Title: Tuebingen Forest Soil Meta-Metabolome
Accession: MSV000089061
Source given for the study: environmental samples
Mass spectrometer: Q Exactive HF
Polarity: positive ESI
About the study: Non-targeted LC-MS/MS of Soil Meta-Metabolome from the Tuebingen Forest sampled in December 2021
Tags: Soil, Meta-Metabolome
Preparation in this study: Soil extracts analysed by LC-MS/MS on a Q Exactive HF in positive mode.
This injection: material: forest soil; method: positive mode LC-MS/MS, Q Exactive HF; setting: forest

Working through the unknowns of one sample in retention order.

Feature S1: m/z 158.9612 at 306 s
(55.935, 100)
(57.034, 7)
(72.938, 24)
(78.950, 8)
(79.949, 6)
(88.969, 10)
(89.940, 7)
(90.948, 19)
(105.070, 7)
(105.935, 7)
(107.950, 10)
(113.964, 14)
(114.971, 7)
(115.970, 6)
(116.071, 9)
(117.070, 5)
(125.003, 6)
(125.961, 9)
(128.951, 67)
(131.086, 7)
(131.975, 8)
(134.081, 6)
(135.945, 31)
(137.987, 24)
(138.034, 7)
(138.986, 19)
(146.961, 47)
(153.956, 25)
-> Reads as inorganic or metal-containing ion. Estimated probability 0.80.

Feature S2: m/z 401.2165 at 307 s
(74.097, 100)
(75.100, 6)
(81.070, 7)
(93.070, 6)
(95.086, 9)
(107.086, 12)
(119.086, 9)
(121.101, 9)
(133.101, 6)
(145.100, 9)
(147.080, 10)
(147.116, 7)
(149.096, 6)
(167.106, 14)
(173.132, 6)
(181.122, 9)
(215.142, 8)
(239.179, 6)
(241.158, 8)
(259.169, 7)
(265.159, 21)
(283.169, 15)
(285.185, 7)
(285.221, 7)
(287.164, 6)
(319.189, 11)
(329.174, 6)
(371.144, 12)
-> Tentative composition C20H33O8+. Some main peaks are unassigned, so the spectrum may be mixed.

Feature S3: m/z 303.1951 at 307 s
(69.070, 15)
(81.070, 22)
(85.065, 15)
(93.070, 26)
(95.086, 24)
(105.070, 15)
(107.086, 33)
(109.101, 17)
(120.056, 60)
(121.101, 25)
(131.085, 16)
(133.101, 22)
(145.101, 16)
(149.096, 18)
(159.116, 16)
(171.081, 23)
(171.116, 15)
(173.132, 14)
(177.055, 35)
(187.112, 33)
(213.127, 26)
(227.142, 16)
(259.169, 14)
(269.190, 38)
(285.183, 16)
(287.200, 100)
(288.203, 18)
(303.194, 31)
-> Ion formula C19H27O3+; adduct and structure open. Estimated probability 1.00.
Peak assignments: m/z 69.070 C5H9+ | m/z 81.070 C6H9+ | m/z 85.065 C5H9O+ | m/z 93.070 C7H9+ | m/z 95.086 C7H11+ | m/z 105.070 C8H9+ | m/z 107.086 C8H11+ | m/z 109.101 C8H13+ | m/z 149.096 C10H13O+ | m/z 171.081 C12H11O+ | m/z 177.055 C10H9O3+ | m/z 187.112 C13H15O+ | m/z 213.127 C15H17O+ loss of C4H10O2 | m/z 259.169 C17H23O2+ loss of C2H4O | m/z 303.194 precursor

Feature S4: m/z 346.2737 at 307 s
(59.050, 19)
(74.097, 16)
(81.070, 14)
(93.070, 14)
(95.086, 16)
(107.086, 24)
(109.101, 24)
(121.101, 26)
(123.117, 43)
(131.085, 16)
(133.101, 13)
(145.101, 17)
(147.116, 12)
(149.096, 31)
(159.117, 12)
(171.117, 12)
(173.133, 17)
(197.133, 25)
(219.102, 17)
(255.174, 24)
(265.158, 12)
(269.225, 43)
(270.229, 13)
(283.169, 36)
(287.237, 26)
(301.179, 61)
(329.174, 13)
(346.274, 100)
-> Ion formula C22H36NO2+; adduct and structure open. Estimated probability 0.98.
Peak assignments: m/z 59.050 C3H7O+ | m/z 74.097 C4H12N+ | m/z 81.070 C6H9+ | m/z 93.070 C7H9+ | m/z 95.086 C7H11+ | m/z 107.086 C8H11+ | m/z 109.101 C8H13+ | m/z 123.117 C9H15+ | m/z 149.096 C10H13O+ | m/z 287.237 C20H31O+ loss of C2H5NO | m/z 346.274 precursor

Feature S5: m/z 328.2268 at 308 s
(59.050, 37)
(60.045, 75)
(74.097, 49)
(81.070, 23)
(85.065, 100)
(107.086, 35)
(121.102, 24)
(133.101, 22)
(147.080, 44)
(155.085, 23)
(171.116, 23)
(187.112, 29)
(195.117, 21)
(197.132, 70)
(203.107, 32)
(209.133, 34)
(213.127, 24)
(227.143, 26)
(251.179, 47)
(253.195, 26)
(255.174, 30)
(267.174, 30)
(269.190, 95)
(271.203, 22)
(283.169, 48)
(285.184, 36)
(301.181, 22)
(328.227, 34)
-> Tentative composition C21H30NO2+. A better scan would help confirm this. Estimated probability 0.75.
Peak assignments: m/z 59.050 C3H7O+ | m/z 60.045 C2H6NO+ | m/z 74.097 C4H12N+ | m/z 81.070 C6H9+ | m/z 85.065 C5H9O+ | m/z 107.086 C8H11+ | m/z 147.080 C10H11O+ | m/z 155.085 C12H11+ | m/z 187.112 C13H15O+ | m/z 195.117 C15H15+ | m/z 197.132 C15H17+ | m/z 203.107 C13H15O2+ | m/z 209.133 C16H17+ | m/z 213.127 C15H17O+ | m/z 227.143 C16H19O+ | m/z 251.179 C19H23+ loss of C2H7NO2 | m/z 253.195 C19H25+ loss of C2H5NO2 | m/z 255.174 C18H23O+ loss of C3H7NO | m/z 267.174 C19H23O+ loss of C2H7NO | m/z 269.190 C19H25O+ loss of C2H5NO | m/z 283.169 C19H23O2+ loss of C2H7N | m/z 285.184 C19H25O2+ loss of C2H5N | m/z 328.227 precursor

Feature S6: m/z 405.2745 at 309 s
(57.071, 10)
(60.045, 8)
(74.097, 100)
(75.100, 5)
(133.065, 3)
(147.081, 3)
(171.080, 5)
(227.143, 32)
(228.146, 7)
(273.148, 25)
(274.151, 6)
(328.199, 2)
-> Tentative composition C23H37N2O4+. This ion alone may not settle the call. Estimated probability 0.80.
Peak assignments: m/z 57.071 C4H9+ | m/z 60.045 C2H6NO+ | m/z 74.097 C4H12N+ | m/z 171.080 C12H11O+ | m/z 227.143 C16H19O+ | m/z 273.148 C17H21O3+

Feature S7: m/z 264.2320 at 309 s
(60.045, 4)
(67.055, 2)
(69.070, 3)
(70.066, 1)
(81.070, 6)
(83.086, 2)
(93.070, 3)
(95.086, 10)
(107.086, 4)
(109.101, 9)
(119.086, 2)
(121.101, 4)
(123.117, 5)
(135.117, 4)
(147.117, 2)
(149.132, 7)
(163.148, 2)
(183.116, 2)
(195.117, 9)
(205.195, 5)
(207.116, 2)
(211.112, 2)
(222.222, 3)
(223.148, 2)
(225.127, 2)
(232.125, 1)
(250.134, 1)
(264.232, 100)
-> Ion C17H30NO+, likely [M+H]+ of C17H29NO; structure open. Estimated probability 0.87.
Peak assignments: m/z 60.045 C2H6NO+ | m/z 67.055 C5H7+ | m/z 69.070 C5H9+ | m/z 70.066 C4H8N+ | m/z 81.070 C6H9+ | m/z 83.086 C6H11+ | m/z 93.070 C7H9+ | m/z 95.086 C7H11+ | m/z 107.086 C8H11+ | m/z 109.101 C8H13+ | m/z 119.086 C9H11+ | m/z 123.117 C9H15+ | m/z 149.132 C11H17+ | m/z 163.148 C12H19+ | m/z 205.195 C15H25+ loss of C2H5NO | m/z 222.222 C15H28N+ loss of C2H2O | m/z 264.232 precursor

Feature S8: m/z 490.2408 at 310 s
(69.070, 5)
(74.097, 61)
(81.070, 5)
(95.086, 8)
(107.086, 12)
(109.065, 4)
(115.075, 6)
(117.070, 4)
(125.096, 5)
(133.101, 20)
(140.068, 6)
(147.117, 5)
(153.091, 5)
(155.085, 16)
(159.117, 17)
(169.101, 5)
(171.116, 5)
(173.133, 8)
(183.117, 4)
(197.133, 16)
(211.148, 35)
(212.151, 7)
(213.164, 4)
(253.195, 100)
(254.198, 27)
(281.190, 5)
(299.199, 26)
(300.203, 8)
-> By mass alone: 155.085 C12H11+, 115.075 C6H11O2+, 107.086 C8H11+, 95.086 C7H11+.

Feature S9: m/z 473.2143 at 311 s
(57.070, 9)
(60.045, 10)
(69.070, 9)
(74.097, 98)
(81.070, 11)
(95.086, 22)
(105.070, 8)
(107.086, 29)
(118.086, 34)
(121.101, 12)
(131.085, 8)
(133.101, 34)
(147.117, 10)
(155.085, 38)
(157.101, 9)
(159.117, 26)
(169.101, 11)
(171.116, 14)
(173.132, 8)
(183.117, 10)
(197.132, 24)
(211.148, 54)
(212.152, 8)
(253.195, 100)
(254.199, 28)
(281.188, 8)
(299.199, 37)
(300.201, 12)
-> By mass alone: 157.101 C12H13+, 118.086 C5H12NO2+, 107.086 C8H11+, 105.070 C8H9+, 95.086 C7H11+, 81.070 C6H9+, 69.070 C5H9+.

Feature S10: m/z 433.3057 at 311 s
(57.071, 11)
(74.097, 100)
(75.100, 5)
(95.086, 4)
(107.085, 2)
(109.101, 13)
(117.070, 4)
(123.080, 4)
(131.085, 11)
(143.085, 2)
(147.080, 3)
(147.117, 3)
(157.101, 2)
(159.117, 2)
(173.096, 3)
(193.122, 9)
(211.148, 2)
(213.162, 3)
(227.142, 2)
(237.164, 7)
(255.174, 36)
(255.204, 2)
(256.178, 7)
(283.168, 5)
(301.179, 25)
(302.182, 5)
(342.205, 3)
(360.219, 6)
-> Ion C25H41N2O4+, likely [M+NH4]+ of C25H37NO4; structure open. Estimated probability 0.76.
Peak assignments: m/z 57.071 C4H9+ | m/z 74.097 C4H12N+ | m/z 95.086 C7H11+ | m/z 109.101 C8H13+ | m/z 117.070 C9H9+ | m/z 193.122 C12H17O2+ | m/z 237.164 C18H21+ | m/z 255.174 C18H23O+ | m/z 301.179 C19H25O3+

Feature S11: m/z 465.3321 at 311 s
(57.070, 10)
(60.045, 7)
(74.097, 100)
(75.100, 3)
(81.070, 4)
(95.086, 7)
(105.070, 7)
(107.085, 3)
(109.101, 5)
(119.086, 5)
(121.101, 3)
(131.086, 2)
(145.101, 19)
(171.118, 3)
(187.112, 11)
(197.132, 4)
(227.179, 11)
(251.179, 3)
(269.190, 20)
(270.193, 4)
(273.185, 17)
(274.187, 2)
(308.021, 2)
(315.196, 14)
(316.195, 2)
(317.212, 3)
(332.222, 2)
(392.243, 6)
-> Tentative composition C26H45N2O5+. This ion alone may not settle the call. Estimated probability 0.80.
Peak assignments: m/z 57.070 C4H9+ | m/z 60.045 C2H6NO+ | m/z 74.097 C4H12N+ | m/z 95.086 C7H11+ | m/z 105.070 C8H9+ | m/z 109.101 C8H13+ | m/z 119.086 C9H11+ | m/z 187.112 C13H15O+ | m/z 227.179 C17H23+ | m/z 273.185 C18H25O2+ | m/z 392.243 C22H34NO5+ loss of C4H11N

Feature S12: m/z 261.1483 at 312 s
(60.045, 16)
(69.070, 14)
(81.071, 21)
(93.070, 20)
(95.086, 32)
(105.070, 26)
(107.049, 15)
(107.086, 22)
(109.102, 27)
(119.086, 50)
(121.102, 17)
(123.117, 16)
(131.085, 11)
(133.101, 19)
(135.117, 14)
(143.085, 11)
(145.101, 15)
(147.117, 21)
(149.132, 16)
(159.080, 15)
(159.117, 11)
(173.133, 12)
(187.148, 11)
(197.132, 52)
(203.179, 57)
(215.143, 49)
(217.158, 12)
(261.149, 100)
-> Ion C16H21O3+, likely [M+H]+ of C16H20O3; structure open. Estimated probability 0.77.
Peak assignments: m/z 69.070 C5H9+ | m/z 81.071 C6H9+ | m/z 93.070 C7H9+ | m/z 95.086 C7H11+ | m/z 105.070 C8H9+ | m/z 107.049 C7H7O+ | m/z 107.086 C8H11+ | m/z 109.102 C8H13+ | m/z 119.086 C9H11+ | m/z 123.117 C9H15+ | m/z 143.085 C11H11+ | m/z 149.132 C11H17+ | m/z 159.080 C11H11O+ | m/z 187.148 C14H19+ loss of C2H2O3 | m/z 197.132 C15H17+ loss of CH2O2 + H2O | m/z 215.143 C15H19O+ loss of CH2O2 | m/z 217.158 C15H21O+ loss of CO2 | m/z 261.149 precursor

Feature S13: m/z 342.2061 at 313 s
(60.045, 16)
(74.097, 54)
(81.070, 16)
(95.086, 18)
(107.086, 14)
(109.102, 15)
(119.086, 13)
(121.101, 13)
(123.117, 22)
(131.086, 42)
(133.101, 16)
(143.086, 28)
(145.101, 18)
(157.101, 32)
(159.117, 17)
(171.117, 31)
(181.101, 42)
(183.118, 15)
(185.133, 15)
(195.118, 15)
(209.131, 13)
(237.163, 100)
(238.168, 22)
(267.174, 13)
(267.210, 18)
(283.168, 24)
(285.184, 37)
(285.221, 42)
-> Tentative composition C21H28NO3+. Estimated probability 0.77.
Peak assignments: m/z 60.045 C2H6NO+ | m/z 74.097 C4H12N+ | m/z 81.070 C6H9+ | m/z 95.086 C7H11+ | m/z 107.086 C8H11+ | m/z 109.102 C8H13+ | m/z 119.086 C9H11+ | m/z 123.117 C9H15+ | m/z 143.086 C11H11+ | m/z 157.101 C12H13+ | m/z 181.101 C14H13+ | m/z 183.118 C14H15+ | m/z 185.133 C14H17+ | m/z 237.163 C18H21+ | m/z 267.174 C19H23O+ loss of C2H5NO2 | m/z 267.210 C20H27+ loss of CHNO3 | m/z 283.168 C19H23O2+ loss of C2H5NO | m/z 285.184 C19H25O2+ loss of C2H3NO

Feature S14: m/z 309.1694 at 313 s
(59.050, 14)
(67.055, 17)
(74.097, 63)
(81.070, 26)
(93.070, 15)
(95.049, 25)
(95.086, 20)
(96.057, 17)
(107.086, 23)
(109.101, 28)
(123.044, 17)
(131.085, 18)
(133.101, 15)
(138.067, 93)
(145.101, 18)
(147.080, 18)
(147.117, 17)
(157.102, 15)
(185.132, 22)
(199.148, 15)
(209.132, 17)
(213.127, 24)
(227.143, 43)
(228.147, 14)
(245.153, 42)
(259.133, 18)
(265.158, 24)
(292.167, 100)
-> Ion C17H25O5+, likely [M+H]+ of C17H24O5; structure open. Estimated probability 0.78.
Peak assignments: m/z 59.050 C3H7O+ | m/z 67.055 C5H7+ | m/z 81.070 C6H9+ | m/z 93.070 C7H9+ | m/z 95.049 C6H7O+ | m/z 95.086 C7H11+ | m/z 107.086 C8H11+ | m/z 109.101 C8H13+ | m/z 123.044 C7H7O2+ | m/z 138.067 C8H10O2+• | m/z 147.080 C10H11O+ | m/z 157.102 C12H13+ | m/z 185.132 C14H17+ | m/z 199.148 C15H19+ | m/z 209.132 C16H17+ | m/z 213.127 C15H17O+ loss of C2H8O4 | m/z 227.143 C16H19O+ loss of CH6O4 | m/z 245.153 C16H21O2+ loss of CH2O2 + H2O | m/z 259.133 C16H19O3+ loss of CH6O2 | m/z 292.167 C17H24O4+•

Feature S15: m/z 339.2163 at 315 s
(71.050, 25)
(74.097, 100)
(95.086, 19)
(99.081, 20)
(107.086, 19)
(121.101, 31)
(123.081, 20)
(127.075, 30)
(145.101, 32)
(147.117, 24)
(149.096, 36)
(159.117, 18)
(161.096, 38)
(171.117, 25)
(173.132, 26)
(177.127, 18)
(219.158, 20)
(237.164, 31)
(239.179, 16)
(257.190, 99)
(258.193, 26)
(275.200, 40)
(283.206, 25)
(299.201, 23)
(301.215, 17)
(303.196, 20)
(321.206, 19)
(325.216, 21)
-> Ion C19H31O5+, likely [M+H]+ of C19H30O5; structure open. Estimated probability 0.90.
Peak assignments: m/z 71.050 C4H7O+ | m/z 95.086 C7H11+ | m/z 99.081 C6H11O+ | m/z 107.086 C8H11+ | m/z 123.081 C8H11O+ | m/z 127.075 C7H11O2+ | m/z 149.096 C10H13O+ | m/z 161.096 C11H13O+ | m/z 177.127 C12H17O+ | m/z 237.164 C18H21+ | m/z 239.179 C18H23+ | m/z 257.190 C18H25O+ loss of CH6O4 | m/z 275.200 C18H27O2+ loss of CH2O2 + H2O | m/z 303.196 C19H27O3+ loss of 2 H2O | m/z 321.206 C19H29O4+ loss of H2O

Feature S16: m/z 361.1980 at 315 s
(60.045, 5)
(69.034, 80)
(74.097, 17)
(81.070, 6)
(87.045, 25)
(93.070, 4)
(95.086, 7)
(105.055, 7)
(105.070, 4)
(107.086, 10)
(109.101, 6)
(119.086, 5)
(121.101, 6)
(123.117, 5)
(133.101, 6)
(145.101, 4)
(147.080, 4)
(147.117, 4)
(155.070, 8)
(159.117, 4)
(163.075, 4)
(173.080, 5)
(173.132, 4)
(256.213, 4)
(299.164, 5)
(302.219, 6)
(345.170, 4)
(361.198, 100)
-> Tentative composition C19H30NaO5+. Estimated probability 0.68.
Peak assignments: m/z 69.034 C4H5O+ | m/z 81.070 C6H9+ | m/z 87.045 C4H7O2+ | m/z 93.070 C7H9+ | m/z 95.086 C7H11+ | m/z 105.055 C4H9O3+ | m/z 105.070 C8H9+ | m/z 107.086 C8H11+ | m/z 109.101 C8H13+ | m/z 119.086 C9H11+ | m/z 123.117 C9H15+ | m/z 147.080 C10H11O+ | m/z 155.070 C8H11O3+ | m/z 163.075 C10H11O2+ | m/z 173.080 C8H13O4+ | m/z 361.198 precursor

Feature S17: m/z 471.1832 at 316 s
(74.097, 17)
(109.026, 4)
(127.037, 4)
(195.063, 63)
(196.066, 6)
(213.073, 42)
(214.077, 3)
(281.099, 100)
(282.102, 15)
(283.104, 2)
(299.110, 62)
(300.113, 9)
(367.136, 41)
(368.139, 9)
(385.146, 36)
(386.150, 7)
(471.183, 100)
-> [M+Na]+ of C20H32O11, probably CC(O)CC(=O)OC(C)CC(=O)OC(C)CC(=O)OC(C)CC(=O)OC(C)CC(=O)O. Estimated probability 0.77.
Peak assignments: m/z 195.063 C8H12NaO4+ | m/z 213.073 C8H14NaO5+ | m/z 281.099 C12H18NaO6+ | m/z 299.110 C12H20NaO7+ | m/z 367.136 C16H24NaO8+ | m/z 385.146 C16H26NaO9+ loss of C4H6O2 | m/z 471.183 precursor
Structure candidates for C20H32O11 [M+Na]+, most likely first: CC(O)CC(=O)OC(C)CC(=O)OC(C)CC(=O)OC(C)CC(=O)OC(C)CC(=O)O, p=0.77 | not listed, p=0.23

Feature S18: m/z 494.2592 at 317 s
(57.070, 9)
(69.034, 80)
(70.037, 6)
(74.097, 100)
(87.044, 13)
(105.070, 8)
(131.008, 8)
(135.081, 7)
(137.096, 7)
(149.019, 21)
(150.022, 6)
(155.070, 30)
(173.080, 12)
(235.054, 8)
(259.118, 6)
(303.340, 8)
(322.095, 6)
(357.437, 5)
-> By mass alone: 155.070 C8H11O3+, 137.096 C9H13O+, 135.081 C9H11O+, 87.044 C4H7O2+.

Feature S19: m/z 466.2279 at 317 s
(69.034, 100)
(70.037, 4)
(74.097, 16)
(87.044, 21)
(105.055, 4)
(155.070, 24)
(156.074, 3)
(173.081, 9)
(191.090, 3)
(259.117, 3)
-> Tentatively CC(O)CC(=O)OC(C)CC(=O)OC(C)CC(=O)OC(C)CC(=O)OC(C)CC(=O)O or a related isomer (C20H32O11, [M+NH4]+). Estimated probability 0.51.
Peak assignments: m/z 69.034 C4H5O+ | m/z 87.044 C4H7O2+ | m/z 105.055 C4H9O3+ | m/z 155.070 C8H11O3+ | m/z 173.081 C8H13O4+
Structure candidates for C20H32O11 [M+NH4]+, most likely first: CC(O)CC(=O)OC(C)CC(=O)OC(C)CC(=O)OC(C)CC(=O)OC(C)CC(=O)O, p=0.37 | not listed, p=0.63
